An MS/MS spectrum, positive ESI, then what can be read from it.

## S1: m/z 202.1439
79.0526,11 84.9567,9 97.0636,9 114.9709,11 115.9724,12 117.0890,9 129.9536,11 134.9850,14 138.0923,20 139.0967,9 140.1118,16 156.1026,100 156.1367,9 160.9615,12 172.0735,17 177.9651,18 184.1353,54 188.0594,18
C10H20NO3+; most likely C10H19NO3 as [M+H]+. No structure assigned. Retention 89 s.

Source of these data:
Source: Homo sapiens
MS platform: maXis
Material: feces (swab extract)
Extract: 90% ethanol
Dataset: AMG 500 09202016
Keywords: Fecal, American Gut, Vegetarian, Carnivore
Accession: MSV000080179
